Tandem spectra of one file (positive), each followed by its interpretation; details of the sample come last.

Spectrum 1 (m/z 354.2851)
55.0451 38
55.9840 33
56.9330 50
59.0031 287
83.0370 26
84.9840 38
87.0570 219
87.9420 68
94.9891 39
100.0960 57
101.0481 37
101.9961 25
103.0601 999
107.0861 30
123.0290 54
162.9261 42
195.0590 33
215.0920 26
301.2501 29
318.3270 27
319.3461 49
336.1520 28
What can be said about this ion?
Composition C17H40NO6+; not identified further. A better scan would help confirm this. Eluted at 757 s.

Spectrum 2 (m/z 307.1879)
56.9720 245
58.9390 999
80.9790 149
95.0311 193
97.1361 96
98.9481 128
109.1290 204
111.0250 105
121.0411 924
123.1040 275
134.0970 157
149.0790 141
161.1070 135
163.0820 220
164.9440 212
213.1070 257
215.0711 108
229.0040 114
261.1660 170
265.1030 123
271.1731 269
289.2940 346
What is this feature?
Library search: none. Formula: undetermined. Eluted at 756 s.

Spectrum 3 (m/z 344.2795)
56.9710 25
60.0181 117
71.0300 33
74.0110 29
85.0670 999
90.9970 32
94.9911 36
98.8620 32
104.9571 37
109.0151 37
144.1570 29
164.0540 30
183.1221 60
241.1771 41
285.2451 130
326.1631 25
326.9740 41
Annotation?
Ion formula probably C19H38NO4+. Much of the strong signal is not assigned to this ion. Eluted at 757 s.

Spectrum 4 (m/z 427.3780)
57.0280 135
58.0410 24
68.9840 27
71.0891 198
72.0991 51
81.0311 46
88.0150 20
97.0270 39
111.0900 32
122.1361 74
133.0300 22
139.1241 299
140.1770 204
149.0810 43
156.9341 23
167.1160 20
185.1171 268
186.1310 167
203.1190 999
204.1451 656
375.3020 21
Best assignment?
Composition C26H51O4+; not identified further. A better scan would help confirm this. Much of the strong signal is not assigned to this ion. Eluted at 755 s.

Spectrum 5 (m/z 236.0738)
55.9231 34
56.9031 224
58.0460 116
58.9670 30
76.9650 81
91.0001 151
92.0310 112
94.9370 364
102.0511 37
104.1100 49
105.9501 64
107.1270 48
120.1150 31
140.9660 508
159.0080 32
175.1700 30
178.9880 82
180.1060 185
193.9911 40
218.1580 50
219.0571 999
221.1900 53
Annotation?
Composition C12H14NO2S+; not identified further. A better scan would help confirm this. Much of the strong signal is not assigned to this ion. Eluted at 756 s.

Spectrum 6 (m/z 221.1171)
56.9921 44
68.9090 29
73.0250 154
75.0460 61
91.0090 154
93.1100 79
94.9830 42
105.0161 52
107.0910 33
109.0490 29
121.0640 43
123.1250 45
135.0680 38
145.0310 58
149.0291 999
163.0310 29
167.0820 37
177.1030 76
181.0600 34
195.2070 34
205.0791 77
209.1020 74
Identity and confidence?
Composition C13H17O3+; not identified further. A better scan would help confirm this. Much of the strong signal is not assigned to this ion. Eluted at 755 s.

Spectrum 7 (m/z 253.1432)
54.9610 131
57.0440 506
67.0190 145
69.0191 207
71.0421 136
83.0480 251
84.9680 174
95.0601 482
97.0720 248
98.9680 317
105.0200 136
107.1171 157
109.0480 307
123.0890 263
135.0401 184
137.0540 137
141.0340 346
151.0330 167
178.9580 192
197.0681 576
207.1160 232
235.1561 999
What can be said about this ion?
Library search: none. Formula: undetermined. Eluted at 756 s.

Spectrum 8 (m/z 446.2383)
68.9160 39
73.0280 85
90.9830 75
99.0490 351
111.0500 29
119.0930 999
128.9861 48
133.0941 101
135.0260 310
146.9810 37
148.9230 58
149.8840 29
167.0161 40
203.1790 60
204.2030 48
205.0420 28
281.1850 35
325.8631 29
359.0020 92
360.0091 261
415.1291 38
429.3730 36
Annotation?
Ion formula probably C21H36NO9+. A better scan would help confirm this. Eluted at 756 s.

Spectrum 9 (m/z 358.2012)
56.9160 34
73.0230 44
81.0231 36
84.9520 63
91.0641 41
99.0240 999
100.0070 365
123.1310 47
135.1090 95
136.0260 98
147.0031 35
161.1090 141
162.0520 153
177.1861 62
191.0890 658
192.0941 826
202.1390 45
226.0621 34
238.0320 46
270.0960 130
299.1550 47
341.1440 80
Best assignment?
Composition C21H28NO4+; not identified further. A better scan would help confirm this. Eluted at 757 s.

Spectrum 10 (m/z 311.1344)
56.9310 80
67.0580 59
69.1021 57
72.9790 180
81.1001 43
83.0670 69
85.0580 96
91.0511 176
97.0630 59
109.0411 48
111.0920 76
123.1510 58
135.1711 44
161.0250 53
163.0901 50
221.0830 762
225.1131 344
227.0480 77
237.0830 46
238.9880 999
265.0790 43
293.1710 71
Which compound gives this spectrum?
Likely siloxane background ion. A better scan would help confirm this. Eluted at 757 s.

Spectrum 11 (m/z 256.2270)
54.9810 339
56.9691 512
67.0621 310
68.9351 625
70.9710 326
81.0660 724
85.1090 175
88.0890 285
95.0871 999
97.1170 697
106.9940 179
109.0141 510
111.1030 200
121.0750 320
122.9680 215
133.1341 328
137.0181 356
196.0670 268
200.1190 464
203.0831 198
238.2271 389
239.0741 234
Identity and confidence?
Ion formula probably C15H30NO2+. Eluted at 757 s.

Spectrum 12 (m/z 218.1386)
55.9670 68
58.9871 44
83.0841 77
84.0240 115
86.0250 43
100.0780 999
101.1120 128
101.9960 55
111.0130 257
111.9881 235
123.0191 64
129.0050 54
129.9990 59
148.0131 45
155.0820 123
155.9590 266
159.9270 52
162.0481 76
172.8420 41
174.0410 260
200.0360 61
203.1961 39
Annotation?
Ion formula probably C10H20NO4+. Much of the strong signal is not assigned to this ion. Eluted at 756 s.

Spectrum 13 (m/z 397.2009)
56.9950 56
69.0140 63
70.9221 34
81.0420 38
85.1061 27
88.0300 47
107.0490 32
119.0490 999 C8H7O+
120.0861 520
123.0070 40
128.9110 39
133.0530 177
134.0750 81
184.0761 44
202.0081 33
210.0981 34
234.0150 27
289.0660 28
340.1111 46
356.2230 27
362.3890 61
381.1000 27
Best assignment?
Ion formula probably C24H29O5+. Eluted at 756 s.

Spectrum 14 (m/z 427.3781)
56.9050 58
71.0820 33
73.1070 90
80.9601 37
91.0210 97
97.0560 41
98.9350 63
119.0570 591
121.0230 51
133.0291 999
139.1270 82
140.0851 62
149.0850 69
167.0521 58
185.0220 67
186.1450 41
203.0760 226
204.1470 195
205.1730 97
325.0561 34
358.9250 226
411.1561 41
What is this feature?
Composition C26H51O4+; not identified further. A better scan would help confirm this. Much of the strong signal is not assigned to this ion. Eluted at 757 s.

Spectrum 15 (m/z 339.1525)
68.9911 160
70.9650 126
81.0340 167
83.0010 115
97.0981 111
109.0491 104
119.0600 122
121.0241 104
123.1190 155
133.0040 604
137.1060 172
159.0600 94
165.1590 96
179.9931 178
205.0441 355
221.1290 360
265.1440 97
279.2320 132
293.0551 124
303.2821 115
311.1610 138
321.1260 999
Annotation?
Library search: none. Formula: undetermined. Eluted at 756 s.

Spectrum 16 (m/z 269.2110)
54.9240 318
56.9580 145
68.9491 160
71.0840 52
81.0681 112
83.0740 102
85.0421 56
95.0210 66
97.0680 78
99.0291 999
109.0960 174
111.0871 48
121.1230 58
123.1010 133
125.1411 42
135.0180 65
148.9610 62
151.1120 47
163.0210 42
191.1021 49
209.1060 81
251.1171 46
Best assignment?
Composition C16H29O3+; not identified further. A better scan would help confirm this. Much of the strong signal is not assigned to this ion. Eluted at 756 s.

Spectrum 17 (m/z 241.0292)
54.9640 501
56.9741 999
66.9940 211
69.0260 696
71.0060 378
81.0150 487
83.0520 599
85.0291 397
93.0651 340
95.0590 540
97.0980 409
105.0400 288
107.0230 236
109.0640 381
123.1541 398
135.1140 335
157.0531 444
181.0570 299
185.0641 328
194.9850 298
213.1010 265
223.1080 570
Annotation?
Ion formula probably C12H10NaO2S+. This ion alone may not settle the call. Much of the strong signal is not assigned to this ion. Eluted at 756 s.

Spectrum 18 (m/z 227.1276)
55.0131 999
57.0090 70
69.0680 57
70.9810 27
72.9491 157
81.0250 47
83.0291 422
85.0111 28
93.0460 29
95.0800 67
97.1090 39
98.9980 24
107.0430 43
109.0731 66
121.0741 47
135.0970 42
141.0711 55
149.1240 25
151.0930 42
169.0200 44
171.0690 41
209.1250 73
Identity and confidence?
Composition C12H19O4+; not identified further. A better scan would help confirm this. Much of the strong signal is not assigned to this ion. Eluted at 756 s.

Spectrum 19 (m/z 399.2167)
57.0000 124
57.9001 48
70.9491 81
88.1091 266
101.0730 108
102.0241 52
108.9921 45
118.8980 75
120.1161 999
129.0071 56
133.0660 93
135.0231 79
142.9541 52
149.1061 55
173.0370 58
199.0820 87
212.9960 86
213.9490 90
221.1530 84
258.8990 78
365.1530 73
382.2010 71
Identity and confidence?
Ion formula probably C24H31O5+. A better scan would help confirm this. Much of the strong signal is not assigned to this ion. Eluted at 757 s.

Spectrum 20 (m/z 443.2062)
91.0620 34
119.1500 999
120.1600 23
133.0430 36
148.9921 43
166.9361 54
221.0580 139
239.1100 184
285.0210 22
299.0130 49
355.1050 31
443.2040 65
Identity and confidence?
Ion formula probably C25H31O7+. This ion alone may not settle the call. Much of the strong signal is not assigned to this ion. Eluted at 757 s.

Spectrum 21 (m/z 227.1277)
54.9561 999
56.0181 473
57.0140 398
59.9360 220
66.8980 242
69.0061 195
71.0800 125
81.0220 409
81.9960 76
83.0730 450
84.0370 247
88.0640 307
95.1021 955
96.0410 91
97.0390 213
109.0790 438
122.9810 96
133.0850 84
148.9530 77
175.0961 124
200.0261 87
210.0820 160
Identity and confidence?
Composition C12H19O4+; not identified further. A better scan would help confirm this. Much of the strong signal is not assigned to this ion. Eluted at 757 s.

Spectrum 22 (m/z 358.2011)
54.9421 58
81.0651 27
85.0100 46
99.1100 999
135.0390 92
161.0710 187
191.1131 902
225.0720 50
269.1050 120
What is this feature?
Composition C21H28NO4+; not identified further. A better scan would help confirm this. Much of the strong signal is not assigned to this ion. Eluted at 755 s.

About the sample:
Organism or sample type: Homo sapiens
MS platform: Orbitrap Eclipse
Study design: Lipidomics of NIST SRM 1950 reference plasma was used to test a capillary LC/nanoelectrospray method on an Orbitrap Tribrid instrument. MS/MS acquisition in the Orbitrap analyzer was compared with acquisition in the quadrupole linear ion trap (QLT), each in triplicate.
Method: MS/MS in quadrupole linear ion trap
Material: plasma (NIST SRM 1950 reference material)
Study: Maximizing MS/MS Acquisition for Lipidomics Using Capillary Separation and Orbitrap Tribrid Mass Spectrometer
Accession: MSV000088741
